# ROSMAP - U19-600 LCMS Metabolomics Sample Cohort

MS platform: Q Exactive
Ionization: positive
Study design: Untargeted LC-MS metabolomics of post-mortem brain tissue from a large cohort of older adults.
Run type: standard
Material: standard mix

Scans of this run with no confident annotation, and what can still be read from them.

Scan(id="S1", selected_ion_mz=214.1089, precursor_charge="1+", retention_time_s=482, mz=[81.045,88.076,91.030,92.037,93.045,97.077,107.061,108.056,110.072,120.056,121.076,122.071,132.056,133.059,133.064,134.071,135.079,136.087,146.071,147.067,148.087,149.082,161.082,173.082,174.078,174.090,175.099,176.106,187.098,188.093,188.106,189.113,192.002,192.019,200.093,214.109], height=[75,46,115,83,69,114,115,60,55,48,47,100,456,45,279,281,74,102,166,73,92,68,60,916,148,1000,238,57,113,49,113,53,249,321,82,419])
Composition C11H12N5+; not identified further. This scan alone may not settle the call.

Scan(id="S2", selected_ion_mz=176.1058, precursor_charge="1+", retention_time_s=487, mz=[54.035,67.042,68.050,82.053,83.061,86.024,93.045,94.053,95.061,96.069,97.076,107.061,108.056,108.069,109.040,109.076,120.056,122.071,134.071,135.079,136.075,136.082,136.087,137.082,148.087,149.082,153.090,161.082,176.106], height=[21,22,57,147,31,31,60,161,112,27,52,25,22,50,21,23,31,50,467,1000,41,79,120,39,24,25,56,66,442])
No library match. Formula: undetermined.

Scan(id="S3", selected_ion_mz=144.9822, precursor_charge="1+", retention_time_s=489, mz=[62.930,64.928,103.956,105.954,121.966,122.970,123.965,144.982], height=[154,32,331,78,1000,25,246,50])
Likely inorganic or metal-containing ion.

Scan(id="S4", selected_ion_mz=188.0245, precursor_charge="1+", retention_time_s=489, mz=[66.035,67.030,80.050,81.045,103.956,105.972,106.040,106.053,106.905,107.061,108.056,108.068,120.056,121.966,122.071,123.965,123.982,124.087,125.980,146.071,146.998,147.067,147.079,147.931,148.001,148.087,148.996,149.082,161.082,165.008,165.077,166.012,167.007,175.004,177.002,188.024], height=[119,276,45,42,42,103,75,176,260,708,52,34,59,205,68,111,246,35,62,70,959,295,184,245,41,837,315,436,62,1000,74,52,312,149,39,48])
Likely iron adduct ion: FeC5H12N2O2+.

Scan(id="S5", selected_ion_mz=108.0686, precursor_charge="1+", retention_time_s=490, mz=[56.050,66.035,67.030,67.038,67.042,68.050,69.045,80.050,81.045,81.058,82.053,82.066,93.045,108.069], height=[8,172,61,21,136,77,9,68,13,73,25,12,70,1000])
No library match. Formula: undetermined. Precursor loses HCN to 81.058.

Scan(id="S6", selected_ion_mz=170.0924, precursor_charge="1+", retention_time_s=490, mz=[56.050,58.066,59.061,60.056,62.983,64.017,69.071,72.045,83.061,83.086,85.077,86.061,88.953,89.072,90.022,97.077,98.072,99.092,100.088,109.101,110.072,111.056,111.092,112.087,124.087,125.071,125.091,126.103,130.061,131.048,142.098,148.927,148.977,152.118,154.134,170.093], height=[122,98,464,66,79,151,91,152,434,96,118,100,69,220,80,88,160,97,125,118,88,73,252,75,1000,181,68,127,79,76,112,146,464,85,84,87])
Fragments: 124.087 C6H10N3+, 83.061 C4H7N2+, 59.061 C2H7N2+. C7H12N3O2+; most likely C7H11N3O2 as [M+H]+. No structure assigned.
Chance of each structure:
  1-Methyl-L-histidine, Cn1cnc(CC(N)C(=O)O)c1 as [M+H]+ (0.06)
  3-methylhistidine, C[n+]1c[nH]cc1CC(N)C(=O)O as [M+H]+ (0.06)
  2-(1H-imidazol-5-ylmethylamino)propanoic acid, CC(NCc1cnc[nH]1)C(=O)O as [M+H]+ (0.04)
  something else (0.84)

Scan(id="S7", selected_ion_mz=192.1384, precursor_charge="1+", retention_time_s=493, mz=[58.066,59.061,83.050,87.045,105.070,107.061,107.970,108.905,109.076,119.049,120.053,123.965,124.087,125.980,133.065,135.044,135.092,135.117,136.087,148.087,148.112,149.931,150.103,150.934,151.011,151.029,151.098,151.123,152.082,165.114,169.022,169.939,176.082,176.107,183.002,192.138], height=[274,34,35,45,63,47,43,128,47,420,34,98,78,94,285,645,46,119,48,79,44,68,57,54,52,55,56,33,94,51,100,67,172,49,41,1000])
C12H18NO+; most likely C12H17NO as [M+H]+. No structure assigned.

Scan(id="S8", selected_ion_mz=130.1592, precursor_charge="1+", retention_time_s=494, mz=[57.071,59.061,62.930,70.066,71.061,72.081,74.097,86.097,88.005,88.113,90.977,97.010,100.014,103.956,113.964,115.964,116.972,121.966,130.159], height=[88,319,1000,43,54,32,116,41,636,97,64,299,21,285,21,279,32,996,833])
Tentative composition C8H20N+. Much of the strong signal is not assigned to this ion.
